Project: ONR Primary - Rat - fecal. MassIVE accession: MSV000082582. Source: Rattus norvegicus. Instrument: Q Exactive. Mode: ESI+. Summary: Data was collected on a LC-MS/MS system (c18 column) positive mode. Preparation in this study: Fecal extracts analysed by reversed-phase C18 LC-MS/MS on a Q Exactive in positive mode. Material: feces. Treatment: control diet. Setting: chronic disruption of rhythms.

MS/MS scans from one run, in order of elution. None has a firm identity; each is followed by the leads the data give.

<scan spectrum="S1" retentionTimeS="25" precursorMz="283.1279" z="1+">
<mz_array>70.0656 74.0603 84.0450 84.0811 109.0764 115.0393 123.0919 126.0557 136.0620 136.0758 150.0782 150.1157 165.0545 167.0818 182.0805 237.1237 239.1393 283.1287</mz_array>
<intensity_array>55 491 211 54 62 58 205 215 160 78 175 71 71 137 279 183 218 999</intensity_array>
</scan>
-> Likely Thr-Tyr, CC(O)C(N)C(=O)NC(Cc1ccc(O)cc1)C(=O)O or a close isomer (C13H18N2O5, [M+H]+).
Peak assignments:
- m/z 70.0656 C4H8N+
- m/z 74.0603 C3H8NO+
- m/z 84.0450 C4H6NO+
- m/z 84.0811 C5H10N+
- m/z 109.0764 C6H9N2+
- m/z 115.0393 C5H7O3+
- m/z 123.0919 C7H11N2+
- m/z 126.0557 C6H8NO2+
- m/z 136.0758 C8H10NO+
- m/z 150.0782 C8H10N2O+•
- m/z 150.1157 C9H14N2+•
- m/z 165.0545 C9H9O3+
- m/z 167.0818 C8H11N2O2+
- m/z 182.0805 C9H12NO3+
- m/z 237.1237 C12H17N2O3+ (loss of CH2O2)
- m/z 239.1393 C12H19N2O3+ (loss of CO2)
- m/z 283.1287 C13H19N2O5+ (precursor)
Ranked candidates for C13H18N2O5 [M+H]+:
- Thr-Tyr, CC(O)C(N)C(=O)NC(Cc1ccc(O)cc1)C(=O)O 0.73
- not listed 0.27

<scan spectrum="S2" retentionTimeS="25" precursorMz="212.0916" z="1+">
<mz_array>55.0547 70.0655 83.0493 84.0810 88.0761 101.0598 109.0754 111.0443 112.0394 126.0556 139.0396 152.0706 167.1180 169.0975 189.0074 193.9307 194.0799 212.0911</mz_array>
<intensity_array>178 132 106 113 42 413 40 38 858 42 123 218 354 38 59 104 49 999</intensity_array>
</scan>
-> Likely formula C10H13NO4 ([M+H]+, ion C10H14NO4+).
Peak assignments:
- m/z 55.0547 C4H7+
- m/z 70.0655 C4H8N+
- m/z 83.0493 C5H7O+
- m/z 84.0810 C5H10N+
- m/z 88.0761 C4H10NO+
- m/z 101.0598 C5H9O2+
- m/z 111.0443 C6H7O2+
- m/z 112.0394 C5H6NO2+
- m/z 126.0556 C6H8NO2+ (loss of C4H6O2)
- m/z 139.0396 C7H7O3+ (loss of C3H7NO)
- m/z 152.0706 C8H10NO2+ (loss of C2H4O2)
- m/z 212.0911 C10H14NO4+ (precursor)

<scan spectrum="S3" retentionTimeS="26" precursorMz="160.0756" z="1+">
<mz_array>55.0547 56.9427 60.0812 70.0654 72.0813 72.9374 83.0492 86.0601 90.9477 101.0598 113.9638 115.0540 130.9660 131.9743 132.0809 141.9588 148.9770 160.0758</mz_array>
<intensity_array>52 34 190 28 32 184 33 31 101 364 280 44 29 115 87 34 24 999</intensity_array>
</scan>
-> Tentative composition C10H10NO+.

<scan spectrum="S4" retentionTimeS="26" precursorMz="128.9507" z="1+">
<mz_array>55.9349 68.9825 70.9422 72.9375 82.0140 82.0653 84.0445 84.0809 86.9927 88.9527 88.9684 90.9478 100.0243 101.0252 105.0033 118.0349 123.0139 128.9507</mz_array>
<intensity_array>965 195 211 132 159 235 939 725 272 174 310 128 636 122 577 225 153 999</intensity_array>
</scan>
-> Likely iron adduct ion: FeC2H3NO2+. This scan alone may not settle the call.

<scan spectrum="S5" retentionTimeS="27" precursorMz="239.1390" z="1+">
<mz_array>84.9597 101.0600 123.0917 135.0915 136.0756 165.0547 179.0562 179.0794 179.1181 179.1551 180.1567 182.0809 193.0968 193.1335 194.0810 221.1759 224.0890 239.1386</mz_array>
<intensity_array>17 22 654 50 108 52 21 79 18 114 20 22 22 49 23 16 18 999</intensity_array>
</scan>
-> Likely formula C12H18N2O3 ([M+H]+, ion C12H19N2O3+).
Peak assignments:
- m/z 123.0917 C7H11N2+
- m/z 135.0915 C8H11N2+
- m/z 136.0756 C8H10NO+
- m/z 165.0547 C9H9O3+ (loss of C3H10N2)
- m/z 193.1335 C11H17N2O+ (loss of CH2O2)
- m/z 239.1386 C12H19N2O3+ (precursor)
Ranked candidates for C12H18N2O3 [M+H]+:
- NCCCNC(Cc1ccc(O)cc1)C(=O)O 0.37
- not listed 0.63

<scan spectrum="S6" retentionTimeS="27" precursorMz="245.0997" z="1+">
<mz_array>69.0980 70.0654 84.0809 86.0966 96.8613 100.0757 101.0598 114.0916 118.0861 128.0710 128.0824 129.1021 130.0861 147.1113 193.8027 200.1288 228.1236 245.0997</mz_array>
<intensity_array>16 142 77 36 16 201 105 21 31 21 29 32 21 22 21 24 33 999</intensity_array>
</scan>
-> Fragments with one fitting formula: 129.1021 C6H13N2O+, 128.0710 C6H10NO2+, 114.0916 C6H12NO+, 101.0598 C5H9O2+, 100.0757 C5H10NO+, 86.0966 C5H12N+, 84.0809 C5H10N+, 70.0654 C4H8N+. Possible markers: 86.0966 (leucine or isoleucine immonium), 84.0809 (lysine or pipecolate immonium), 70.0654 (proline immonium). Formula: undetermined. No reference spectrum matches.

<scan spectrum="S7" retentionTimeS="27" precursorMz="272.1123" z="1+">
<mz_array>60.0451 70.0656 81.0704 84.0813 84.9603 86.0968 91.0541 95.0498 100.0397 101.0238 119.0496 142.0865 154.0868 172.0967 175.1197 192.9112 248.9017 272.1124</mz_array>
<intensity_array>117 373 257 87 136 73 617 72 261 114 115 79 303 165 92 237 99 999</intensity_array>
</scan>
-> Tentative composition C12H18NO6+. Another ion of the same compound would help confirm this.
Peak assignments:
- m/z 60.0451 C2H6NO+
- m/z 70.0656 C4H8N+
- m/z 81.0704 C6H9+
- m/z 84.0813 C5H10N+
- m/z 86.0968 C5H12N+
- m/z 91.0541 C7H7+
- m/z 95.0498 C6H7O+
- m/z 100.0397 C4H6NO2+
- m/z 101.0238 C4H5O3+
- m/z 119.0496 C8H7O+
- m/z 142.0865 C7H12NO2+
- m/z 154.0868 C8H12NO2+
- m/z 172.0967 C8H14NO3+
- m/z 272.1124 C12H18NO6+ (precursor)

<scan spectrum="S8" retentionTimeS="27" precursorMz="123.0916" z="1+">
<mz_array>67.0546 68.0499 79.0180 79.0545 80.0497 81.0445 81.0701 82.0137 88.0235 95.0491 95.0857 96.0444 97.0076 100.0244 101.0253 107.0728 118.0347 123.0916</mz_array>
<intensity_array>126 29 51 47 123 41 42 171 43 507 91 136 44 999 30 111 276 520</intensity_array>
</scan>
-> Tentative composition C7H11N2+. This scan alone may not settle the call.

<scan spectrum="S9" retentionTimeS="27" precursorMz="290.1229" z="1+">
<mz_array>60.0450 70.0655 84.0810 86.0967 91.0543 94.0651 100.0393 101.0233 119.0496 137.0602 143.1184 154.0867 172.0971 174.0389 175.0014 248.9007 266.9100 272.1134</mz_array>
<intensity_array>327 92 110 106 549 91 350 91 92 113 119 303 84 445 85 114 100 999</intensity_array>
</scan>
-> Tentative composition C12H20NO7+.
Peak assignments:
- m/z 60.0450 C2H6NO+
- m/z 70.0655 C4H8N+
- m/z 84.0810 C5H10N+
- m/z 86.0967 C5H12N+
- m/z 91.0543 C7H7+
- m/z 94.0651 C6H8N+
- m/z 100.0393 C4H6NO2+
- m/z 101.0233 C4H5O3+
- m/z 119.0496 C8H7O+
- m/z 137.0602 C8H9O2+
- m/z 154.0867 C8H12NO2+
- m/z 172.0971 C8H14NO3+
- m/z 174.0389 C6H8NO5+
- m/z 272.1134 C12H18NO6+ (loss of H2O)

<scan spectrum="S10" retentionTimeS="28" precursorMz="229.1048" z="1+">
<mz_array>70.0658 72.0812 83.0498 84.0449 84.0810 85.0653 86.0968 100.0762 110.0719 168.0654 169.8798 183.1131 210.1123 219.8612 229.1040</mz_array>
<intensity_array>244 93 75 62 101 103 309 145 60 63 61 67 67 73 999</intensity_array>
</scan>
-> Fragments with one fitting formula: 168.0654 C8H10NO3+, 100.0762 C5H10NO+, 86.0968 C5H12N+, 85.0653 C5H9O+, 84.0810 C5H10N+, 84.0449 C4H6NO+, 72.0812 C4H10N+, 70.0658 C4H8N+. Possible markers: 86.0968 (leucine or isoleucine immonium), 84.0810 (lysine or pipecolate immonium), 84.0449 (glutamate or glutamine fragment). Formula: undetermined. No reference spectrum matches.

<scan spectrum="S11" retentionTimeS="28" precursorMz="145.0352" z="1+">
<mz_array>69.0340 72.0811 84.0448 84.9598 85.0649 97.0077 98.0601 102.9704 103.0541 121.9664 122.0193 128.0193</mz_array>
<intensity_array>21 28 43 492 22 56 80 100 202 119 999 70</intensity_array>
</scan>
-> Formula: undetermined. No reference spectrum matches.

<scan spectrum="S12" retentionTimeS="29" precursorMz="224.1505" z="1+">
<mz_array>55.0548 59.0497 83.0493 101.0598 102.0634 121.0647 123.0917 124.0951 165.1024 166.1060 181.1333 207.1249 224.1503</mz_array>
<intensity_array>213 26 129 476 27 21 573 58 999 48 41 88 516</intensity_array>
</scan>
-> Likely formula C10H17N5O ([M+H]+, ion C10H18N5O+).
Peak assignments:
- m/z 55.0548 C4H7+
- m/z 83.0493 C5H7O+
- m/z 123.0917 C7H11N2+
- m/z 165.1024 C9H13N2O+ (loss of CH5N3)
- m/z 207.1249 C10H15N4O+ (loss of NH3)
- m/z 224.1503 C10H18N5O+ (precursor)

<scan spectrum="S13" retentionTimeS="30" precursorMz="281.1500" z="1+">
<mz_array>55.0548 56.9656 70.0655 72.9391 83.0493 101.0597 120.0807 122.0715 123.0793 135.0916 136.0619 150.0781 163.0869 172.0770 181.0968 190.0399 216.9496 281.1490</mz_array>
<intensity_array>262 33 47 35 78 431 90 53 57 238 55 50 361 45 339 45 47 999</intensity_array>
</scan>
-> Tentative composition C14H21N2O4+. Another ion of the same compound would help confirm this.
Peak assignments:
- m/z 55.0548 C4H7+
- m/z 70.0655 C4H8N+
- m/z 83.0493 C5H7O+
- m/z 101.0597 C5H9O2+
- m/z 120.0807 C8H10N+
- m/z 135.0916 C8H11N2+
- m/z 150.0781 C8H10N2O+•
- m/z 163.0869 C9H11N2O+
- m/z 181.0968 C9H13N2O2+
- m/z 281.1490 C14H21N2O4+ (precursor)

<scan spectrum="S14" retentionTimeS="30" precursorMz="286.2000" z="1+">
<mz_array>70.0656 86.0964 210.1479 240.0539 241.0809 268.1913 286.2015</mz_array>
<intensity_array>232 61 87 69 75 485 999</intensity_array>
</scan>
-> Candidate ion formulas, none certain: C15H28NO4+ 0.85. Top candidate: [M+H]+ of C15H27NO4. If C15H28NO4+: main product ions: 268.1913 C15H26NO3+, 86.0964 C5H12N+, 70.0656 C4H8N+. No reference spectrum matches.

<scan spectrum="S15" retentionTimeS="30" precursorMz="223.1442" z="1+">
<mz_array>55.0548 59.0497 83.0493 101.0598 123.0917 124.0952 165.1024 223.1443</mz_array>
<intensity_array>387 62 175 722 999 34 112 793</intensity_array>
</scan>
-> Tentative composition C12H19N2O2+.
Peak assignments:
- m/z 55.0548 C4H7+
- m/z 59.0497 C3H7O+
- m/z 83.0493 C5H7O+
- m/z 101.0598 C5H9O2+
- m/z 123.0917 C7H11N2+
- m/z 165.1024 C9H13N2O+ (loss of C3H6O)
- m/z 223.1443 C12H19N2O2+ (precursor)

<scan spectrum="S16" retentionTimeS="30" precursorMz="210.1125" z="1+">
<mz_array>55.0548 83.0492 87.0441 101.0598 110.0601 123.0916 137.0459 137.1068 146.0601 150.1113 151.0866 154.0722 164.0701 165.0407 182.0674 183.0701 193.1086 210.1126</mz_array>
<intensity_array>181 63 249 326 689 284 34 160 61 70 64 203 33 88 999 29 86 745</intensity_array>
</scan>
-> Likely formula C11H15NO3 ([M+H]+, ion C11H16NO3+).

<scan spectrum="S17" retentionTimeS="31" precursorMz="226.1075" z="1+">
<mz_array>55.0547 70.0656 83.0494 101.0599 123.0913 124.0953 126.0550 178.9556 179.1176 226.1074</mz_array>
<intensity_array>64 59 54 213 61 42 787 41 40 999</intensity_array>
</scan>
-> Likely formula C11H15NO4 ([M+H]+, ion C11H16NO4+).
Peak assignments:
- m/z 55.0547 C4H7+
- m/z 70.0656 C4H8N+
- m/z 83.0494 C5H7O+
- m/z 101.0599 C5H9O2+
- m/z 126.0550 C6H8NO2+
- m/z 226.1074 C11H16NO4+ (precursor)
Ranked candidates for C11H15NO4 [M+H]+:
- 5-(3-hydroxy-2-methyl-4-oxo-1-pyridinyl)pentanoic acid, Cc1c(O)c(=O)ccn1CCCCC(=O)O 0.09
- Cc1cc(O)cc(=O)n1CCCCC(=O)O (in silico) 0.05
- not listed 0.86

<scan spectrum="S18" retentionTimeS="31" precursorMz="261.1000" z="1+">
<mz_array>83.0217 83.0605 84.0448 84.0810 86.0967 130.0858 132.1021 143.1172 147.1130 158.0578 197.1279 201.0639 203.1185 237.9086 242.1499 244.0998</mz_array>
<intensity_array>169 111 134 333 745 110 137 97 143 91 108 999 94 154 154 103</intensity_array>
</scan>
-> Fragments with one fitting formula: 147.1130 C6H15N2O2+, 132.1021 C6H14NO2+, 86.0967 C5H12N+, 84.0810 C5H10N+, 84.0448 C4H6NO+, 83.0605 C4H7N2+. Possible markers: 86.0967 (leucine or isoleucine immonium), 84.0810 (lysine or pipecolate immonium). Formula: undetermined. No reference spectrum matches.

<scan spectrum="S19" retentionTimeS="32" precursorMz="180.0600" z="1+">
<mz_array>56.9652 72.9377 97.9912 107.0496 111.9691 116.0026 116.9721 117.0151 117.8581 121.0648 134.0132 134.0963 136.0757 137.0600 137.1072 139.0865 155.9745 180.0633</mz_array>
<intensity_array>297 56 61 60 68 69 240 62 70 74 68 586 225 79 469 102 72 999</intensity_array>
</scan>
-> Fragments with one fitting formula: 121.0648 C8H9O+, 107.0496 C7H7O+. Formula: undetermined. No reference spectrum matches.

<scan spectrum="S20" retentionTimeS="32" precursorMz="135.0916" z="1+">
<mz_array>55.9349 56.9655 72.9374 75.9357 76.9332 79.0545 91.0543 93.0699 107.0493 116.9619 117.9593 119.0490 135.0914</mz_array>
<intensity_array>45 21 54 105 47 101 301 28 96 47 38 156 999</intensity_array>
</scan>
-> The ion is C8H11N2+.

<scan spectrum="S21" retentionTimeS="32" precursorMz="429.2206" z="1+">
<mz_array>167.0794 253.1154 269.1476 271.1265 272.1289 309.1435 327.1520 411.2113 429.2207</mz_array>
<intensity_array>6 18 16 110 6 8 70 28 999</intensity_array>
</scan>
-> Tentative composition C18H34N2NaO8+.
Peak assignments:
- m/z 167.0794 C6H12N2NaO2+
- m/z 253.1154 C10H18N2NaO4+
- m/z 269.1476 C11H22N2NaO4+
- m/z 271.1265 C10H20N2NaO5+
- m/z 327.1520 C13H24N2NaO6+
- m/z 411.2113 C18H32N2NaO7+ (loss of H2O)
- m/z 429.2207 C18H34N2NaO8+ (precursor)

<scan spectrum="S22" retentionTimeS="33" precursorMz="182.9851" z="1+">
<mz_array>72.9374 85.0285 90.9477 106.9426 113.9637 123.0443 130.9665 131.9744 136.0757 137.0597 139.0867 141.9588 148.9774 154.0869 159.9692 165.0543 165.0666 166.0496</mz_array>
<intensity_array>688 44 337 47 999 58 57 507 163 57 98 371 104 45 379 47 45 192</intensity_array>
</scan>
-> Likely iron adduct ion: FeC5H7N2O2+.

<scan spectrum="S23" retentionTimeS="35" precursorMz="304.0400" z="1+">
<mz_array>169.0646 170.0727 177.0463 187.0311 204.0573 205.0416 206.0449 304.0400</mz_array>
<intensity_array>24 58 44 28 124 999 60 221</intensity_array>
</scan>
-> Likely calcium adduct ion: CaC17H12O3+.

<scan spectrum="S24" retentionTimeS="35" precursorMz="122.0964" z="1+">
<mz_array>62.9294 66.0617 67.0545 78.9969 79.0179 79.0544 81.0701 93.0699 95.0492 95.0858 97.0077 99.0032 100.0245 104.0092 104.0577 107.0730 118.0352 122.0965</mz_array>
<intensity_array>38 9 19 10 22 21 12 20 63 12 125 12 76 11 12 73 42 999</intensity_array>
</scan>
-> The ion is C8H12N+.

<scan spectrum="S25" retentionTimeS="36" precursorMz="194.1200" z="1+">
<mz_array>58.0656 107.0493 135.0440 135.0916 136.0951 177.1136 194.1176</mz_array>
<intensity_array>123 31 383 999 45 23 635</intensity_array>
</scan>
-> Likely formula C11H15NO2 ([M+H]+, ion C11H16NO2+).
